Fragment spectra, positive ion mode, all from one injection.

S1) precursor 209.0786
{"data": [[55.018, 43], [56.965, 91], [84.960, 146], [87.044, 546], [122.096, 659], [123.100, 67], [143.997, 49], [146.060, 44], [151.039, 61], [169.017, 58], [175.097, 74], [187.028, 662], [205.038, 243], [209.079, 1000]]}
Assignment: Tentative composition C9H14NaO4+. This ion alone may not settle the call. Retention 45 s.

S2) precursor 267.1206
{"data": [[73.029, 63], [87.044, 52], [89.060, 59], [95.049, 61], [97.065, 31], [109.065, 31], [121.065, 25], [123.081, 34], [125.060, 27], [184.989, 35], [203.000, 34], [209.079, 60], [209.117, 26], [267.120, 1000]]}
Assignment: C12H20NaO5+; most likely C12H20O5 as [M+Na]+. No structure assigned. This scan alone may not settle the call. Retention 44 s.

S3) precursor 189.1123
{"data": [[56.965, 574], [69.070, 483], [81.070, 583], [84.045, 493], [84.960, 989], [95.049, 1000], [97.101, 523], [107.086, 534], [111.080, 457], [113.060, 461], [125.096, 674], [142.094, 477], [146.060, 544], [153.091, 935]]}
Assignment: Neutral losses: 2 H2O to 153.091. Main product ions: 153.091 C9H13O2+, 95.049 C6H7O+, 81.070 C6H9+. C9H17O4+; most likely C9H16O4 as [M+H]+. No structure assigned. Retention 45 s.

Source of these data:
Source: Homo sapiens
Instrument: Q Exactive
Material: arm skin swab
Time: day 6
Method: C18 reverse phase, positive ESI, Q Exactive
Extract: ethanol-water (9:1)
